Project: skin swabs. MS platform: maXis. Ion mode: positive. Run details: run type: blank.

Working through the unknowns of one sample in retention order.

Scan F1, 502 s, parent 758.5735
	184.0720 / 1000 <C5H15NO4P+>
	228.1251 / 71 <C11H18NO4+>
	384.0004 / 47
	492.7573 / 41
	519.0640 / 41
	686.6427 / 48
	758.5693 / 612 <C42H81NO8P+ (precursor)>
Annotation: C42H81NO8P+; most likely C42H80NO8P as [M+H]+. No structure assigned. Likely class: Glycerophospholipids.

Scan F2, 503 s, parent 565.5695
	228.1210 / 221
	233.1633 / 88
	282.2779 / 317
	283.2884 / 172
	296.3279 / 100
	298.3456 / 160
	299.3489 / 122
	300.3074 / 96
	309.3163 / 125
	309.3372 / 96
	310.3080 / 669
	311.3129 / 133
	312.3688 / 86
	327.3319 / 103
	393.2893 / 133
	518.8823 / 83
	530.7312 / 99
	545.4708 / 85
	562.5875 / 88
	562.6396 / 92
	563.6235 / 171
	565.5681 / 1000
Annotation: Composition C36H73N2O2+; not identified further. This scan alone may not settle the call.

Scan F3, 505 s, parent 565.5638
	158.9871 / 63
	167.0103 / 75
	173.1138 / 62
	184.8849 / 86
	228.1195 / 292
	281.2959 / 75 <C18H37N2+>
	282.2778 / 176 <C18H36NO+>
	283.2773 / 187 <C17H35N2O+>
	298.3434 / 49 <C20H44N+>
	299.2979 / 109
	300.3150 / 88
	309.3199 / 152
	310.3115 / 370 <C20H40NO+>
	311.3144 / 178
	312.3647 / 100 <C21H46N+>
	327.3337 / 237 <C20H43N2O+>
	342.7816 / 51
	397.9910 / 46
	407.3260 / 49
	491.7506 / 74
	562.5677 / 53
	565.5671 / 1000 <C36H73N2O2+ (precursor)>
Annotation: [M+H]+ of C36H72N2O2; probably N-[2-(hexadecanoylamino)ethyl]octadecanamide, CCCCCCCCCCCCCCCCCC(=O)NCCNC(=O)CCCCCCCCCCCCCCC or a near isomer. Likely class: Fatty Acyls. This scan alone may not settle the call.
Chance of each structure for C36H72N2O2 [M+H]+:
N-[2-(hexadecanoylamino)ethyl]octadecanamide, CCCCCCCCCCCCCCCCCC(=O)NCCNC(=O)CCCCCCCCCCCCCCC, p=0.74
none of these, p=0.26

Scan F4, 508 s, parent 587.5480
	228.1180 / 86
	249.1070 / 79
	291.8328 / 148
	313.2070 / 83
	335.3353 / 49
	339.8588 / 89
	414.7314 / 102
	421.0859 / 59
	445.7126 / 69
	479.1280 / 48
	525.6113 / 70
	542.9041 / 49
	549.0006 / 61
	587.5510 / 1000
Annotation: Composition C36H72N2NaO2+; not identified further. Another ion of the same compound would help confirm this.

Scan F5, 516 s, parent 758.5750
	184.0725 / 1000 <C5H15NO4P+>
	199.0643 / 65
	291.2119 / 56 <C22H27+>
	350.2563 / 61
	381.7924 / 81
	398.9434 / 49
	407.9385 / 45
	410.9116 / 45
	416.1476 / 95
	427.2337 / 51
	458.7465 / 42
	485.2813 / 42
	494.6611 / 86
	496.1458 / 95
	615.0867 / 67
	617.5841 / 67
	704.7408 / 63
	739.2518 / 41
	756.0412 / 65
Annotation: A weak lead: PC 34:2, C42H80NO8P, [M+H]+. This scan alone may not settle the call.

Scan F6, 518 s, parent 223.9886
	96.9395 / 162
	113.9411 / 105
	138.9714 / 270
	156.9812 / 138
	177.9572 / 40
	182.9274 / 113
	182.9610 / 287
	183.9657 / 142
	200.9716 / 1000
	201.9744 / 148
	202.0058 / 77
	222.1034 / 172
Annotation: Reads as inorganic or metal-containing ion. This scan alone may not settle the call.

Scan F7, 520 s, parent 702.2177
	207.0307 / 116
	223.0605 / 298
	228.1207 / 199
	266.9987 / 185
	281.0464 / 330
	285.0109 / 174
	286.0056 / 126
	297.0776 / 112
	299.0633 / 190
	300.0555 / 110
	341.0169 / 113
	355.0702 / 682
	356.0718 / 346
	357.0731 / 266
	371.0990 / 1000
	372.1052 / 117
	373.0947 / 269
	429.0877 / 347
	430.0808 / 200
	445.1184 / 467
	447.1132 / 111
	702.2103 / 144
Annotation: Reads as siloxane background ion.

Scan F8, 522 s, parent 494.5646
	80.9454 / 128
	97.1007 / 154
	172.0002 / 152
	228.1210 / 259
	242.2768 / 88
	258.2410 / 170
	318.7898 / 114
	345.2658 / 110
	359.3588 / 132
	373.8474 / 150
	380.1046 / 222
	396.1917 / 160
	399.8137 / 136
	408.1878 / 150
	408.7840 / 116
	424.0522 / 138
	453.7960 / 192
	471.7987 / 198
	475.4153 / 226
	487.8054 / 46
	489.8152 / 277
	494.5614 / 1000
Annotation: Best ion formula, uncertain: C34H72N+. This scan alone may not settle the call. Much of the strong signal is not assigned to this ion.

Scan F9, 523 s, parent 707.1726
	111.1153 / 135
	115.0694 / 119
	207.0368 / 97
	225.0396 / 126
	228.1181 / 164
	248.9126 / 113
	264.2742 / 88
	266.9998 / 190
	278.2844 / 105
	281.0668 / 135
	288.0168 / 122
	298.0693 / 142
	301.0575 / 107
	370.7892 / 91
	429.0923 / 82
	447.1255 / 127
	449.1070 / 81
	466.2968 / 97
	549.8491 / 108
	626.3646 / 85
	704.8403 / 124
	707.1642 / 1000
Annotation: Unknown.

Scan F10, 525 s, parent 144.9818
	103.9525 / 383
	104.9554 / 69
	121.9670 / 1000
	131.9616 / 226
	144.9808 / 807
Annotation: Probably not a sample metabolite as such: iron adduct ion, FeC3H7NO2+. This scan alone may not settle the call.

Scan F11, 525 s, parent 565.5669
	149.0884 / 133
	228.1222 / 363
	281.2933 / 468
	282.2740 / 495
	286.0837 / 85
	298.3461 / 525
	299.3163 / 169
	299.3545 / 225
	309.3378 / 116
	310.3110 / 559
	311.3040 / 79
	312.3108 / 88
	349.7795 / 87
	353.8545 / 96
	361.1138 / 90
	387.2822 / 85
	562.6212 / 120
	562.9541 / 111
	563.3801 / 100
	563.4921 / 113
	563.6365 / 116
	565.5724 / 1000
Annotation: Composition C36H73N2O2+; not identified further. This scan alone may not settle the call.

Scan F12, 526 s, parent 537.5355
	226.1299 / 68
	228.1236 / 105
	229.1243 / 69
	229.8130 / 54
	281.2977 / 157 <C18H37N2+>
	282.2778 / 920 <C18H36NO+>
	283.2813 / 246
	291.8144 / 76
	299.3104 / 214
	309.0313 / 67
	336.8063 / 77
	357.1987 / 69
	363.7915 / 75
	368.0291 / 62
	408.7821 / 59
	442.9610 / 59
	471.7904 / 127
	489.8026 / 133
	490.8079 / 121
	508.8472 / 63
	512.8247 / 94
	537.5334 / 1000 <C34H69N2O2+ (precursor)>
Annotation: Best ion formula, uncertain: C34H69N2O2+.
Chance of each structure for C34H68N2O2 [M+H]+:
N-[2-(hexadecanoylamino)ethyl]hexadecanamide, CCCCCCCCCCCCCCCC(=O)NCCNC(=O)CCCCCCCCCCCCCCC, p=0.29
none of these, p=0.71

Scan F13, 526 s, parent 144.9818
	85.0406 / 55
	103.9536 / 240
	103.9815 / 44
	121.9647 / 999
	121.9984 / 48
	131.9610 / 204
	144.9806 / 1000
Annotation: Reads as inorganic or metal-containing ion.

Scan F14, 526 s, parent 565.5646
	162.9044 / 106
	181.0920 / 194
	195.1708 / 92
	228.1168 / 333
	281.2895 / 186
	282.2792 / 441 <C18H36NO+>
	298.3033 / 125
	298.3431 / 360 <C20H44N+>
	299.3084 / 223 <C18H39N2O+>
	300.3003 / 142
	309.3249 / 147 <C20H41N2+>
	310.3065 / 992 <C20H40NO+>
	311.3314 / 240 <C21H43O+>
	327.3359 / 356 <C20H43N2O+>
	330.8479 / 100
	354.9821 / 104
	429.4377 / 95 <C26H57N2O2+>
	562.6324 / 183
	563.3823 / 101
	563.5061 / 117
	563.5306 / 109
	565.5668 / 1000 <C36H73N2O2+ (precursor)>
Annotation: Best ion formula, uncertain: C36H73N2O2+.
Chance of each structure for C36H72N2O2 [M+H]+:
N-[2-(hexadecanoylamino)ethyl]octadecanamide, CCCCCCCCCCCCCCCCCC(=O)NCCNC(=O)CCCCCCCCCCCCCCC, p=0.38
N-[4-(hexadecanoylamino)butyl]hexadecanamide, CCCCCCCCCCCCCCCC(=O)NCCCCNC(=O)CCCCCCCCCCCCCCC, p=0.06
none of these, p=0.56

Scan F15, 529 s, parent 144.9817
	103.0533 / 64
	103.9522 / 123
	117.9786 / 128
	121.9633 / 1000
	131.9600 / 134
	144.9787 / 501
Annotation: Reads as inorganic or metal-containing ion.

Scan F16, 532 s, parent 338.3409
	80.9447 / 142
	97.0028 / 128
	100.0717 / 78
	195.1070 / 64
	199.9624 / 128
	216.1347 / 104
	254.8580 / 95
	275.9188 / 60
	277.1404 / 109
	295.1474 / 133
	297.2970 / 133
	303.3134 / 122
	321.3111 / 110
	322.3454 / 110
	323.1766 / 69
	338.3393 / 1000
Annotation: Best ion formula, uncertain: C22H44NO+. This scan alone may not settle the call.

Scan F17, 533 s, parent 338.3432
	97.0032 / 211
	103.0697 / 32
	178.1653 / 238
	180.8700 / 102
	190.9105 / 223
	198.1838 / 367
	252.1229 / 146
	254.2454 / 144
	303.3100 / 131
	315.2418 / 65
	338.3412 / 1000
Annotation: Best ion formula, uncertain: C22H44NO+. This scan alone may not settle the call.

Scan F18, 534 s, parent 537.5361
	98.9836 / 57
	274.7970 / 46
	281.2934 / 87 <C18H37N2+>
	282.2783 / 1000 <C18H36NO+>
	283.2741 / 98 <C17H35N2O+>
	299.3075 / 139 <C18H39N2O+>
	309.1067 / 131
	365.1686 / 101
	421.2308 / 58
	477.2906 / 72
	478.2956 / 56
	489.8059 / 96
	537.5317 / 556 <C34H69N2O2+ (precursor)>
Annotation: Best ion formula, uncertain: C34H69N2O2+.
Chance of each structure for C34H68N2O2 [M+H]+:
N-[2-(hexadecanoylamino)ethyl]hexadecanamide, CCCCCCCCCCCCCCCC(=O)NCCNC(=O)CCCCCCCCCCCCCCC, p=0.38
none of these, p=0.62

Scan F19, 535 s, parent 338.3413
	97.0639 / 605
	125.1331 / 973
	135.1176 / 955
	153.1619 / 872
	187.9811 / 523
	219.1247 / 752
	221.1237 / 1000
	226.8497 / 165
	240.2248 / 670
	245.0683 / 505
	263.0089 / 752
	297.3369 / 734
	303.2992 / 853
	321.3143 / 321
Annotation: Mass differences fit NH3 to 321.3143.

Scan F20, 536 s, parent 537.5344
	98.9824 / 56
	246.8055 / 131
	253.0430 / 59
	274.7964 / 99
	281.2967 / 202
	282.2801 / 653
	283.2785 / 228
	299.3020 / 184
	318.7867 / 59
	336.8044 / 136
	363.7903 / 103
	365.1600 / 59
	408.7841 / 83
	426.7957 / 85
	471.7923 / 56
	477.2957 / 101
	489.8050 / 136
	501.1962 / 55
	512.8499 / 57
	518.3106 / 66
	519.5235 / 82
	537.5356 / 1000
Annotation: Best ion formula, uncertain: C34H69N2O2+.

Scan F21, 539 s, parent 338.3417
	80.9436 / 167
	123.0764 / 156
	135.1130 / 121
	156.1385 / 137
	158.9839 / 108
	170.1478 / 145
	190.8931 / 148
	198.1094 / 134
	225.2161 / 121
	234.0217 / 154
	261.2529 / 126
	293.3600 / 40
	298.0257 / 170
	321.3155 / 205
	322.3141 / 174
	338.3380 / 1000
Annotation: Best ion formula, uncertain: C22H44NO+. This scan alone may not settle the call.

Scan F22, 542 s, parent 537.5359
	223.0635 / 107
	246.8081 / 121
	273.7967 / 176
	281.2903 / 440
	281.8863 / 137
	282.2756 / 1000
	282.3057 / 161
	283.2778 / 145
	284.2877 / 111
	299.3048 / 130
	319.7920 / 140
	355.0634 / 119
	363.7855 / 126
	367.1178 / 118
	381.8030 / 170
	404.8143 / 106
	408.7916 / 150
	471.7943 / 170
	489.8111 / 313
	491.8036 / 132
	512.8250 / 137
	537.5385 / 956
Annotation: Best ion formula, uncertain: C34H69N2O2+. This scan alone may not settle the call.
